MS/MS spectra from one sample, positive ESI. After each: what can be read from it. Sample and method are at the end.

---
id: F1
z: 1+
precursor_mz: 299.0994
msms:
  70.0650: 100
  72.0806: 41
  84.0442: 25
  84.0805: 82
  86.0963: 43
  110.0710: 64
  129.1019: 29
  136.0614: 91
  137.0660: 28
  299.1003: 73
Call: Best ion formula, uncertain: C11H20KN2O5+. This ion alone may not settle the call. Confidence 0.55. RT 0.5 min.
Peak formulas, by exact mass: 299.1003 precursor | 129.1019 C6H13N2O+ | 86.0963 C5H12N+ | 84.0805 C5H10N+ | 84.0442 C4H6NO+ | 72.0806 C4H10N+ | 70.0650 C4H8N+

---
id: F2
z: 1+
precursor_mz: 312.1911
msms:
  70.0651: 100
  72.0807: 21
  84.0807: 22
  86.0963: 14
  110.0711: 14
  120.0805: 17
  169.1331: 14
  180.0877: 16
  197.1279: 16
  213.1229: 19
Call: Likely Val-pro-pro, CC(C)C(N)C(=O)N1CCCC1C(=O)N1CCCC1C(=O)O or a close isomer (C15H25N3O4, [M+H]+). Class: Polypeptides. Confidence 0.73. RT 0.9 min.
Peak formulas, by exact mass: 213.1229 C10H17N2O3+ | 197.1279 C10H17N2O2+ | 169.1331 C9H17N2O+ | 120.0805 C8H10N+ | 110.0711 C5H8N3+ | 86.0963 C5H12N+ | 84.0807 C5H10N+ | 72.0807 C4H10N+ | 70.0651 C4H8N+
Possible structures for C15H25N3O4 [M+H]+ (probability): Val-pro-pro, CC(C)C(N)C(=O)N1CCCC1C(=O)N1CCCC1C(=O)O 73% | other 27%

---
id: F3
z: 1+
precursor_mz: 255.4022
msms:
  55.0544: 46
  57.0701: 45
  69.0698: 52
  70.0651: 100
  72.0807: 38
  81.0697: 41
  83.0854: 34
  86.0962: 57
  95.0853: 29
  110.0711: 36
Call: By mass alone: 55.0544 C4H7+. RT 1.7 min.

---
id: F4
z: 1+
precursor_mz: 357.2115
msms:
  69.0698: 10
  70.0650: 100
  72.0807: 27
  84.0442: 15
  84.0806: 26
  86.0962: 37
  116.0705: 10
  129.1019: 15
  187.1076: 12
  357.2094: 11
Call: C16H29N4O5+; most likely C16H28N4O5 as [M+H]+. No structure assigned. Confidence 0.87. RT 1.8 min.
Peak formulas, by exact mass: 357.2094 precursor | 187.1076 C8H15N2O3+ | 129.1019 C6H13N2O+ | 116.0705 C5H10NO2+ | 86.0962 C5H12N+ | 84.0806 C5H10N+ | 84.0442 C4H6NO+ | 72.0807 C4H10N+ | 70.0650 C4H8N+ | 69.0698 C5H9+

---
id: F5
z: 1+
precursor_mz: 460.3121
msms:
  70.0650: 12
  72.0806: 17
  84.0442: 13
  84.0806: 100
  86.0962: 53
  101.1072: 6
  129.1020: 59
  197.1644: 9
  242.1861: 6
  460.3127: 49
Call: C21H42N5O6+; most likely C21H41N5O6 as [M+H]+. No structure assigned. Confidence 0.90. RT 1.9 min.
Peak formulas, by exact mass: 460.3127 precursor | 242.1861 C12H24N3O2+ | 197.1644 C11H21N2O+ | 129.1020 C6H13N2O+ | 101.1072 C5H13N2+ | 86.0962 C5H12N+ | 84.0806 C5H10N+ | 84.0442 C4H6NO+ | 72.0806 C4H10N+ | 70.0650 C4H8N+
Possible structures for C21H41N5O6 [M+H]+ (probability): CC(C)CC(NC(=O)C(NC(=O)C(N)CCCCN)C(C)C)C(=O)NC(C(=O)O)C(C)O (in silico) 8% | CCC(C)C(NC(=O)C(NC(=O)C(N)CCCCN)C(C)C)C(=O)NC(C(=O)O)C(C)O (in silico) 3% | other 89%

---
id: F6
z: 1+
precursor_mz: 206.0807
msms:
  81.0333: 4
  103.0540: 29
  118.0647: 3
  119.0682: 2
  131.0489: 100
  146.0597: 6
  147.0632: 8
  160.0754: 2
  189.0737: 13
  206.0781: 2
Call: The ion is C11H12NO3+. This scan alone may not settle the call. Confidence 0.98. RT 2.4 min.
Peak formulas, by exact mass: 146.0597 C9H8NO+ | 131.0489 C9H7O+ | 103.0540 C8H7+

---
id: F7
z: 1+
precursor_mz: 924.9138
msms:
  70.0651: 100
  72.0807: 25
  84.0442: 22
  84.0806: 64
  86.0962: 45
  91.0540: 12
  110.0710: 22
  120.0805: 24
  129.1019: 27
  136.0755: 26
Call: By mass alone: 136.0755 C8H10NO+, 129.1019 C6H13N2O+, 120.0805 C8H10N+, 110.0710 C5H8N3+, 91.0540 C7H7+, 86.0962 C5H12N+, 84.0806 C5H10N+, 84.0442 C4H6NO+, 72.0807 C4H10N+, 70.0651 C4H8N+. Commonly read as 136.0755 (tyrosine immonium), 120.0805 (phenylalanine immonium), 110.0710 (histidine immonium), though other structures fit. RT 2.5 min.

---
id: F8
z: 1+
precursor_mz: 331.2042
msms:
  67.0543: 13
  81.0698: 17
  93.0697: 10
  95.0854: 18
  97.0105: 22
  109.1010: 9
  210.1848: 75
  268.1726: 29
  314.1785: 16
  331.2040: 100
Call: C16H31N2O3S+; most likely C16H30N2O3S as [M+H]+. No structure assigned. Confidence 0.82. RT 2.5 min.
Peak formulas, by exact mass: 331.2040 precursor | 314.1785 C16H28NO3S+ | 268.1726 C15H26NOS+ | 210.1848 C13H24NO+ | 109.1010 C8H13+ | 97.0105 C5H5S+ | 95.0854 C7H11+ | 93.0697 C7H9+ | 81.0698 C6H9+ | 67.0543 C5H7+

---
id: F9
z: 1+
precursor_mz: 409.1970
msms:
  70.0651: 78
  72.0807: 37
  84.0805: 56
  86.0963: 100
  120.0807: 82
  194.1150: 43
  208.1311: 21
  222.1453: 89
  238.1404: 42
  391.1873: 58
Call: Mass differences fit H2O to 391.1873. By mass alone: 120.0807 C8H10N+, 86.0963 C5H12N+, 84.0805 C5H10N+, 72.0807 C4H10N+, 70.0651 C4H8N+. Commonly read as 120.0807 (phenylalanine immonium), 86.0963 (leucine or isoleucine immonium), 84.0805 (lysine or pipecolate immonium), though other structures fit. RT 2.5 min.

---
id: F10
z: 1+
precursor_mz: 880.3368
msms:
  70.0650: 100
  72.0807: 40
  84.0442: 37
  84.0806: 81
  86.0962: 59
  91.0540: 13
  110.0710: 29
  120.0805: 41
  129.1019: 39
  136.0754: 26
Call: By mass alone: 136.0754 C8H10NO+, 129.1019 C6H13N2O+, 120.0805 C8H10N+, 110.0710 C5H8N3+, 91.0540 C7H7+, 86.0962 C5H12N+, 84.0806 C5H10N+, 84.0442 C4H6NO+, 72.0807 C4H10N+, 70.0650 C4H8N+. Commonly read as 136.0754 (tyrosine immonium), 120.0805 (phenylalanine immonium), 110.0710 (histidine immonium), though other structures fit. RT 2.5 min.

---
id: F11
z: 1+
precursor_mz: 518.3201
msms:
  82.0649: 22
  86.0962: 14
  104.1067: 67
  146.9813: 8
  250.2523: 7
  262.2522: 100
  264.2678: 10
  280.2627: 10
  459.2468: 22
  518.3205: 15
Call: Tentatively the lipid LPC 16:0 (C24H50NO7P, [M+Na]+). Confidence 0.60. RT 3.7 min.
Peak formulas, by exact mass: 518.3205 precursor | 459.2468 C21H41NaO7P+ | 280.2627 C18H34NO+ | 264.2678 C18H34N+ | 262.2522 C18H32N+ | 250.2523 C17H32N+ | 146.9813 C2H5NaO4P+ | 104.1067 C5H14NO+ | 86.0962 C5H12N+ | 82.0649 C5H8N+

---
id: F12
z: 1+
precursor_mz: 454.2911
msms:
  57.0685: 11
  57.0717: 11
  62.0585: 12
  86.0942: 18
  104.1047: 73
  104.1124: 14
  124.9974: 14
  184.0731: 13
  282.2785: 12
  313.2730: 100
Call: The ion is C21H45NO7P+. This scan alone may not settle the call. RT 3.9 min.

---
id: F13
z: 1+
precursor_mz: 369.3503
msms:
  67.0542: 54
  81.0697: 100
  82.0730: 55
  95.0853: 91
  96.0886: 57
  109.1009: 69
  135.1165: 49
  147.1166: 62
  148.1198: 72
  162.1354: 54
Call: Best ion formula, uncertain: C27H45+. Confidence 0.78. RT 4.0 min.
Peak formulas, by exact mass: 147.1166 C11H15+ | 135.1165 C10H15+ | 109.1009 C8H13+ | 95.0853 C7H11+ | 81.0697 C6H9+ | 67.0542 C5H7+

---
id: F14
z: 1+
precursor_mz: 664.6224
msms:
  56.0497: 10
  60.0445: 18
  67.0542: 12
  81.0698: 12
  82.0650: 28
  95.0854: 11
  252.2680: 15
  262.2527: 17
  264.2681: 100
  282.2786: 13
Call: Tentatively the lipid Cer 42:2;O3 (C42H81NO4, [M+H]+). Confidence 0.53. RT 4.5 min.
Peak formulas, by exact mass: 282.2786 C18H36NO+ | 264.2681 C18H34N+ | 262.2527 C18H32N+ | 252.2680 C17H34N+ | 95.0854 C7H11+ | 82.0650 C5H8N+ | 81.0698 C6H9+ | 67.0542 C5H7+ | 60.0445 C2H6NO+ | 56.0497 C3H6N+

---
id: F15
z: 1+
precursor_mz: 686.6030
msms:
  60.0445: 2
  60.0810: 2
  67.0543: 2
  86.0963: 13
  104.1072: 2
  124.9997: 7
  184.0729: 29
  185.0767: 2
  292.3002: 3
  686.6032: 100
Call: By mass alone: 104.1072 C5H14NO+, 86.0963 C5H12N+, 67.0543 C5H7+, 60.0810 C3H10N+, 60.0445 C2H6NO+. RT 4.5 min.

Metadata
Sample origin: Mus musculus
Acquired on: Q Exactive
Preparation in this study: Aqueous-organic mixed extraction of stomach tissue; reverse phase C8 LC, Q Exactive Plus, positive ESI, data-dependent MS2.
Sample metadata: time: 89 days; health: uninfected; stomach position: middle; material: stomach tissue; method: C8 reverse phase, positive ESI, Q Exactive Plus, ddMS2
Project: Mice GIMap Stomach Positive
